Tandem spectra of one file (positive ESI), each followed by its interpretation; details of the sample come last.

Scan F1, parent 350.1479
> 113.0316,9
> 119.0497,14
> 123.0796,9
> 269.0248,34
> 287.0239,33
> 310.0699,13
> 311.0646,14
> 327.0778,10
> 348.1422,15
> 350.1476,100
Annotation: No annotation. RT = 3.9 min

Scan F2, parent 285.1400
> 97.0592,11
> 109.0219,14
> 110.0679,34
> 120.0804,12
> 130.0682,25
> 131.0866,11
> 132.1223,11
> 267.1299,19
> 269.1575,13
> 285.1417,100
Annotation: Small ions: 131.0866 C10H11+, 120.0804 C8H10N+. RT = 4.1 min

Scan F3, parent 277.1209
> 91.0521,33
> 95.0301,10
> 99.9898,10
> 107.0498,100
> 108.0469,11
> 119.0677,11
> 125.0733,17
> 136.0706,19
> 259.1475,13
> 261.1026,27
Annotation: Small ions: 107.0498 C7H7O+. RT = 4.2 min

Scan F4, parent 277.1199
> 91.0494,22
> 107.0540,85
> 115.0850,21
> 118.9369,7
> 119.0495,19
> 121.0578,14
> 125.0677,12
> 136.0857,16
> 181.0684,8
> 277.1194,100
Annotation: Ion formula probably C14H17N2O4+. RT = 4.3 min

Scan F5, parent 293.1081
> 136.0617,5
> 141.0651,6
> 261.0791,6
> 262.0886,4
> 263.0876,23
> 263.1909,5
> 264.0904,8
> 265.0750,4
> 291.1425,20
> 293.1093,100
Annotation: Neutral losses: C2H4 to 265.0750, CH4O to 261.0791. RT = 4.4 min

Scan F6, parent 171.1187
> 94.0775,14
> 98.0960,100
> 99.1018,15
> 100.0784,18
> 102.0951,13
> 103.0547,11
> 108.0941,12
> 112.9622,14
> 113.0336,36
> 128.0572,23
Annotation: Neutral losses: C5H8 to 103.0547. Small ions: 103.0547 C8H7+. RT = 4.8 min

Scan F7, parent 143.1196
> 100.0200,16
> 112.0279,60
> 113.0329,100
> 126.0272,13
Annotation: Ion C7H15N2O+, likely [M+H]+ of C7H14N2O; structure open. Much of the strong signal is not assigned to this ion. RT = 4.8 min

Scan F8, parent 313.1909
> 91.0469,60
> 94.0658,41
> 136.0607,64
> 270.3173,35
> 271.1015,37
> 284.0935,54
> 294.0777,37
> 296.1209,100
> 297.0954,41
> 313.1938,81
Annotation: Small ions: 94.0658 C6H8N+. RT = 5.0 min

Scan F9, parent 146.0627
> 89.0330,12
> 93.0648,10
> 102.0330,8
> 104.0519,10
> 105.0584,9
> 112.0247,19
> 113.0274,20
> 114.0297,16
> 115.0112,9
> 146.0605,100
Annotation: Neutral losses: C2H2O to 104.0519. RT = 5.1 min

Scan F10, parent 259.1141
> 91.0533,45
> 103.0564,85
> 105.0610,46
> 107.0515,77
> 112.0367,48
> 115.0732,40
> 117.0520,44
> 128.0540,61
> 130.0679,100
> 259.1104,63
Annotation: Not annotated. RT = 5.2 min

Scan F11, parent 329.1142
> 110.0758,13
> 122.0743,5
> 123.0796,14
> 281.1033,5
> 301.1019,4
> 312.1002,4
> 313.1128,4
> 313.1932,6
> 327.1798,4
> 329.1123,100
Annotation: Not annotated. RT = 5.2 min

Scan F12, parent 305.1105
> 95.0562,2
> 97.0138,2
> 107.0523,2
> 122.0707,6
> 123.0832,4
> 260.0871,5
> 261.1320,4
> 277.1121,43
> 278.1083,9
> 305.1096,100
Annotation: Neutral losses: CO to 277.1121, CH3NO to 260.0871. RT = 5.4 min

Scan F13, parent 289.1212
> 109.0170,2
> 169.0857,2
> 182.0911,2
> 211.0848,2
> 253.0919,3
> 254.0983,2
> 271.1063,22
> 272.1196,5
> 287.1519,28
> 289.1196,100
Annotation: Ion formula probably C15H17N2O4+. RT = 5.4 min

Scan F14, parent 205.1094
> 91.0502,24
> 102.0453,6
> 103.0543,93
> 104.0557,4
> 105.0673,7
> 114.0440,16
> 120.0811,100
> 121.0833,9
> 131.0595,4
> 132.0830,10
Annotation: Neutral losses: C3H9NO2 to 114.0440. Small ions: 120.0811 C8H10N+. Ranked ion formulas (unconfirmed): C10H13N4O+ 0.11. RT = 5.9 min

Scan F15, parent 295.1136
> 91.0497,100 "C2H7N2O2+"
> 103.0513,98 "C3H7N2O2+"
> 104.0576,22
> 112.0223,10 "C5H6NS+"
> 120.0798,33 "C8H10N+"
> 121.0825,11
> 130.0690,14 "C6H12NS+"
> 231.1144,14 "C13H15N2O2+"
> 276.1096,14
> 277.1026,16 "C14H17N2O2S+"
Annotation: Ion formula probably C14H19N2O3S+. RT = 5.9 min

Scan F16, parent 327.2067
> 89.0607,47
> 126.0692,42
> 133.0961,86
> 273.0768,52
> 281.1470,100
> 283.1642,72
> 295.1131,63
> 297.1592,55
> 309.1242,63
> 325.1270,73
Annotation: Small ions: 89.0607 C4H9O2+. RT = 6.1 min

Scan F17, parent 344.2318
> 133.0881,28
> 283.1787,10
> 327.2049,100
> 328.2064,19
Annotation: Ion formula probably C14H34NO8+. The call may need more than this one scan. RT = 6.2 min

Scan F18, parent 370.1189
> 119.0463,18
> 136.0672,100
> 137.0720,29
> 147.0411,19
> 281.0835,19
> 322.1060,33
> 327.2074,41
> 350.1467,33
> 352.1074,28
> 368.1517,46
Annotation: Neutral losses: H2O to 352.1074. RT = 6.2 min

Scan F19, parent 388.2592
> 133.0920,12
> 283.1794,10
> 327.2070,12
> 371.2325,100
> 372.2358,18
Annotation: Ranked ion formulas (unconfirmed): C20H35N3NaO3+ 0.24. RT = 6.7 min

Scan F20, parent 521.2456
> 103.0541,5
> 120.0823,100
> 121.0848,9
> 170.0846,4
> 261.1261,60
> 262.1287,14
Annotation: Composition C28H33N4O6+; not identified further. RT = 6.8 min

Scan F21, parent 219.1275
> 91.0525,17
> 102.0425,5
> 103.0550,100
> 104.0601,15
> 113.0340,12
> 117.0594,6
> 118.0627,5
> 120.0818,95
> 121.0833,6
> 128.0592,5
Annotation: No confident match or formula. RT = 7.2 min

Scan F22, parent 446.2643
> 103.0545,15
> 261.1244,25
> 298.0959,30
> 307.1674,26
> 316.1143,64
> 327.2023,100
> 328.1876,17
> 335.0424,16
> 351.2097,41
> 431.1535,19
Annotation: Small ions: 103.0545 C8H7+. RT = 7.3 min

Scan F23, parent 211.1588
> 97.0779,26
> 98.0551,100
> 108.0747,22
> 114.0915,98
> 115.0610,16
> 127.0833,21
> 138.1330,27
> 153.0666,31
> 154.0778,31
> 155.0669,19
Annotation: Unknown. RT = 7.4 min

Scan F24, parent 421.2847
> 98.0580,9
> 114.0925,100 "C6H12NO+"
> 127.0896,12
> 138.1297,68
> 154.0787,65 "C12H10+•"
> 155.0831,9
> 155.1592,17
> 183.1576,11
> 211.1580,36
> 212.1549,8
Annotation: Ion formula probably C22H37N4O4+. RT = 7.5 min.
Chance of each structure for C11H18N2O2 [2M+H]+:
30% Cyclo(proline-leucine), CC(C)CC1NC(=O)C2CCCN2C1=O
70% other

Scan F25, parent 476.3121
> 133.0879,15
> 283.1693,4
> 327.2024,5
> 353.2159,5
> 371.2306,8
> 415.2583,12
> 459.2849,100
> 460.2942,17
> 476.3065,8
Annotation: Ranked ion formulas (unconfirmed): C24H43N3NaO5+ 0.13. RT = 7.6 min

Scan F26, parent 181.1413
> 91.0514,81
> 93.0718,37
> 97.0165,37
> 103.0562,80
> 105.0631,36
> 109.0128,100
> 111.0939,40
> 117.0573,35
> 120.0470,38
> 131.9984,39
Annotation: No confident match or formula. RT = 7.7 min

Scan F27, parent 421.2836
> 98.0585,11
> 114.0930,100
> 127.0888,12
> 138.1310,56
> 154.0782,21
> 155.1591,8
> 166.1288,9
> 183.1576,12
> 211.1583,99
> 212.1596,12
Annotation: Ion formula probably C22H37N4O4+. Much of the strong signal is not assigned to this ion. RT = 7.9 min

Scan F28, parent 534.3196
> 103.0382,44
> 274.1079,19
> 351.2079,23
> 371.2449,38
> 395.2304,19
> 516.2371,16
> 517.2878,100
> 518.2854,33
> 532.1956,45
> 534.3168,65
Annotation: Neutral losses: NH3 to 517.2878. Small ions: 103.0382 C4H7O3+. RT = 8.1 min

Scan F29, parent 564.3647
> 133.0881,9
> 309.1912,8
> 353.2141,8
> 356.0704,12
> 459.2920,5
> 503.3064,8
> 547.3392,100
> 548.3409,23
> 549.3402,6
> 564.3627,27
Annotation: Ranked ion formulas (unconfirmed): C28H51N3NaO7+ 0.20. RT = 8.3 min

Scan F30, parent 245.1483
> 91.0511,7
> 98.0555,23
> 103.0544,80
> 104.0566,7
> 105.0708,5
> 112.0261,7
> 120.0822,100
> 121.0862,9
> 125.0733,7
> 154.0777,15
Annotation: Unknown. RT = 8.4 min

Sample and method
Instrument: micrOTOF-Q II
Preparation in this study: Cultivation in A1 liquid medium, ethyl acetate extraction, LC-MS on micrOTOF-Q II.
Sample: extract: ethyl acetate; material: culture extract; run type: medium control; medium: A1 liquid medium
Study: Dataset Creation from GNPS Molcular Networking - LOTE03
Keywords: Marine, Bacteria
